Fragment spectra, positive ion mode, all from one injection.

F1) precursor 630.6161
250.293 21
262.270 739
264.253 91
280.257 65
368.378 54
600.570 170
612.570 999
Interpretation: Ion formula C42H80NO2+; adduct and structure open. This scan alone may not settle the call. Much of the strong signal is not assigned to this ion. Eluted at 1467 s.

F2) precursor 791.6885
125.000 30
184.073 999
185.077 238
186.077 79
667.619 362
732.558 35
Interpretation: Probably SM 40:0;O2, C45H93N2O6P, as [M+H]+. The selected precursor is its M+2 isotope peak. Confidence 0.77. Eluted at 1407 s.

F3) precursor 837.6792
92.966 25
146.982 105 C2H5NaO4P+
614.623 25
632.634 22
654.615 999
655.621 65
778.607 419 C44H86NNaO6P+
779.615 30
837.685 123 C47H95N2NaO6P+ (precursor)
Interpretation: Probably SM 42:1;O2, C47H95N2O6P, as [M+Na]+. Confidence 0.82. Eluted at 1453 s.

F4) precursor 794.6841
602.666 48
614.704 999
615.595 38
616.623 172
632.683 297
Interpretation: Ion formula C48H92NO7+; adduct and structure open. This scan alone may not settle the call. Much of the strong signal is not assigned to this ion. Eluted at 1455 s.

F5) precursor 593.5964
309.327 273 C20H41N2+
310.310 999 C20H40NO+
311.314 168
327.337 501 C20H43N2O+
328.340 84
593.599 22 C38H77N2O2+ (precursor)
Interpretation: Likely CCCCCCCCCCCCCCCCCC(=O)NCCNC(=O)CCCCCCCCCCCCCCCCC or a close isomer (C38H76N2O2, [M+H]+). Confidence 0.75. Eluted at 1424 s.
Structure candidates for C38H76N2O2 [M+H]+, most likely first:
- CCCCCCCCCCCCCCCCCC(=O)NCCNC(=O)CCCCCCCCCCCCCCCCC 0.75
- none of these 0.25

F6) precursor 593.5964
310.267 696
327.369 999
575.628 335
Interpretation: Ion formula probably C38H77N2O2+. This scan alone may not settle the call. Much of the strong signal is not assigned to this ion. Eluted at 1425 s.

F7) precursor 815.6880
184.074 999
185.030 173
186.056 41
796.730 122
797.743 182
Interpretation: Ion formula probably C47H94N2O6P+. The selected precursor is its M+2 isotope peak. Eluted at 1399 s.

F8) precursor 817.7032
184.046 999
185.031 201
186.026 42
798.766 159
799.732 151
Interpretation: Ion formula probably C47H96N2O6P+. The selected precursor is its M+2 isotope peak. Eluted at 1443 s.

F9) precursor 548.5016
107.049 999 C7H7O+
121.065 41 C8H9O+
149.060 740 C9H9O2+
163.112 111 C11H15O+
167.070 94 C9H11O3+
205.122 32
219.174 50 C15H23O+
264.265 32
Interpretation: Likely Irganox 1076, CCCCCCCCCCCCCCCCCCOC(=O)CCc1cc(C(C)(C)C)c(O)c(C(C)(C)C)c1 or a close isomer (C35H62O3, [M+NH4]+). Confidence 0.82. Eluted at 1394 s.
Structure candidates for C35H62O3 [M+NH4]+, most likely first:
- Irganox 1076, CCCCCCCCCCCCCCCCCCOC(=O)CCc1cc(C(C)(C)C)c(O)c(C(C)(C)C)c1 0.82
- none of these 0.18

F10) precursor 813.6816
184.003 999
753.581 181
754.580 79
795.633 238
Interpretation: Ion formula probably C47H94N2O6P+. This scan alone may not settle the call. Eluted at 1404 s.

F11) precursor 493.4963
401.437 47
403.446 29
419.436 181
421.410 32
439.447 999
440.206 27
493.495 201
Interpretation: Ion formula probably C33H65O2+. This scan alone may not settle the call. Eluted at 1477 s.

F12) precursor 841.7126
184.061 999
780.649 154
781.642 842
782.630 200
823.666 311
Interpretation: Ion formula probably C49H98N2O6P+. This scan alone may not settle the call. Eluted at 1451 s.

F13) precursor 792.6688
264.310 519
600.614 47
612.603 999
613.269 23
614.563 159 C41H74O3+•
630.599 285
667.664 24
Interpretation: Tentatively the lipid HexCer 42:2;O2 (C48H91NO8, [M+H-H2O]+). Confidence 0.57. Eluted at 1399 s.

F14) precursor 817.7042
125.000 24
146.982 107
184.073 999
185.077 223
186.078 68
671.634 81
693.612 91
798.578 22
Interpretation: Ion formula probably C47H96N2O6P+. The selected precursor is its M+2 isotope peak. Confidence 0.67. Eluted at 1434 s.

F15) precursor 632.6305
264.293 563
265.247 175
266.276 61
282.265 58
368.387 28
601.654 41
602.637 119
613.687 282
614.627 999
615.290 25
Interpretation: Reads as inorganic or metal-containing ion. Confidence 0.80. Eluted at 1459 s.

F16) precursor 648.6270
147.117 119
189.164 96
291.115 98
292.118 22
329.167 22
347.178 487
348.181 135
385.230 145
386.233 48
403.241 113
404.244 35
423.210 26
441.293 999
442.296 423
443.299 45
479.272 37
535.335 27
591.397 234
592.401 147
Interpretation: Ion formula C42H82NO3+; adduct and structure open. This scan alone may not settle the call. Eluted at 1468 s.

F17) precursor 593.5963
309.327 272 C20H41N2+
310.310 999 C20H40NO+
327.337 458 C20H43N2O+
593.598 23 C38H77N2O2+ (precursor)
Interpretation: Likely CCCCCCCCCCCCCCCCCC(=O)NCCNC(=O)CCCCCCCCCCCCCCCCC or a close isomer (C38H76N2O2, [M+H]+). Confidence 0.75. Eluted at 1433 s.
Structure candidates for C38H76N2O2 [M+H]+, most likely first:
- CCCCCCCCCCCCCCCCCC(=O)NCCNC(=O)CCCCCCCCCCCCCCCCC 0.75
- none of these 0.25

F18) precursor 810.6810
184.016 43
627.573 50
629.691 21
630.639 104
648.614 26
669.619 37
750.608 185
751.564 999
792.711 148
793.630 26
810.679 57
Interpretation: Ion formula probably C48H92NO8+. This scan alone may not settle the call. Much of the strong signal is not assigned to this ion. Eluted at 1400 s.

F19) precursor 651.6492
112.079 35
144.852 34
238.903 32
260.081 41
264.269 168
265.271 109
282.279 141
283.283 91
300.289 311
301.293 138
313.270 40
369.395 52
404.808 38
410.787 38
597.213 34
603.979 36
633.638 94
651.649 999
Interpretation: Reads as inorganic or metal-containing ion. This scan alone may not settle the call. Confidence 0.78. Eluted at 1425 s.

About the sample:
Organism or sample type: Homo sapiens
Study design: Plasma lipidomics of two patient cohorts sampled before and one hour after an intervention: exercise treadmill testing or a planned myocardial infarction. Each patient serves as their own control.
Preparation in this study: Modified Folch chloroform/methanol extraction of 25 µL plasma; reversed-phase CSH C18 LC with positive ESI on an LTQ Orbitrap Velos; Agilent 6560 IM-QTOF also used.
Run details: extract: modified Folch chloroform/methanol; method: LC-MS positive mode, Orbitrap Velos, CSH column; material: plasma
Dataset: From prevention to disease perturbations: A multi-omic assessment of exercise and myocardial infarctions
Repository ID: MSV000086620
